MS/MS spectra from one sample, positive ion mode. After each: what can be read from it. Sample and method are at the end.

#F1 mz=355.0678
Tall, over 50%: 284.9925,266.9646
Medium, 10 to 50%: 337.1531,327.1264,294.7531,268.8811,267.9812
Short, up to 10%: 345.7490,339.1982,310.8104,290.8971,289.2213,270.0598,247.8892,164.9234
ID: Reads as inorganic or metal-containing ion. Observed at 4 s.

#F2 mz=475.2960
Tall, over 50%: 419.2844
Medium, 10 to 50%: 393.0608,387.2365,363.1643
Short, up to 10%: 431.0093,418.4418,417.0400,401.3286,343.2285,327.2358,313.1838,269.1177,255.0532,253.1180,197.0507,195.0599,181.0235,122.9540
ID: Tentative composition C28H44O4P+. This scan alone may not settle the call. Much of the strong signal is not assigned to this ion. Observed at 198 s.

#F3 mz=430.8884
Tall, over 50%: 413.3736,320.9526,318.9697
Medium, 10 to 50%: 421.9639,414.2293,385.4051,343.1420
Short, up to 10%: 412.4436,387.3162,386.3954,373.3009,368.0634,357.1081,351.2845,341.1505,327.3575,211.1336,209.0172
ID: Reads as inorganic or metal-containing ion. This scan alone may not settle the call. Observed at 227 s.

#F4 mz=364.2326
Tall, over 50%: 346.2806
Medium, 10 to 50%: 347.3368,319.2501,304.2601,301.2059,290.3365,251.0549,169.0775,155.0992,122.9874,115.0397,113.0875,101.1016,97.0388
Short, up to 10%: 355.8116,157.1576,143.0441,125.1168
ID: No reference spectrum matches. No confident formula. Fragments with one fitting formula: 115.0397 C5H7O3+, 97.0388 C4H5N2O+. Observed at 260 s.

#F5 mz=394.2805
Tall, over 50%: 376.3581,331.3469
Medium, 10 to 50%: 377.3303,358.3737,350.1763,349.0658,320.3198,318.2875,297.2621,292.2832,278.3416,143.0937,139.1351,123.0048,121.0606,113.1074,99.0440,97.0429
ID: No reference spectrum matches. No confident formula. Fragments with one fitting formula: 113.1074 C6H13N2+, 99.0440 C5H7O2+. Observed at 324 s.

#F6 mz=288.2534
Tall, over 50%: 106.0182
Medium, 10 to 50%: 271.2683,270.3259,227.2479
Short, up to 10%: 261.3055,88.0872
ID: Composition C16H34NO3+; not identified further. This scan alone may not settle the call. Much of the strong signal is not assigned to this ion. Observed at 413 s.

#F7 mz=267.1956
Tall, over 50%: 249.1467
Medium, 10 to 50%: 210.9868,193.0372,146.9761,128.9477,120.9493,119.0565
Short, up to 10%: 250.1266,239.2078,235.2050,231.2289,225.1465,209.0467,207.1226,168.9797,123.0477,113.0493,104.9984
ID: Composition C16H27O3+; not identified further. This scan alone may not settle the call. Much of the strong signal is not assigned to this ion. Observed at 434 s.

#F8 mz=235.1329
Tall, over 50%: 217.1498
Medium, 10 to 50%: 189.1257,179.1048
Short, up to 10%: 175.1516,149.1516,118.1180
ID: Composition C14H19O3+; not identified further. This scan alone may not settle the call. Much of the strong signal is not assigned to this ion. Observed at 527 s.

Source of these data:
Source: Homo sapiens
MS platform: LTQ Orbitrap Velos
Preparation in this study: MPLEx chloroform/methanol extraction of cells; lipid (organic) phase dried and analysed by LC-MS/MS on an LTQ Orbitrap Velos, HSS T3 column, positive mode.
Treatment: mock infection (no virus)
Material: primary lung fibroblasts
Method: lipidomics LC-MS/MS, positive mode, HSS T3, LTQ Orbitrap Velos
Time: 24 h
Title: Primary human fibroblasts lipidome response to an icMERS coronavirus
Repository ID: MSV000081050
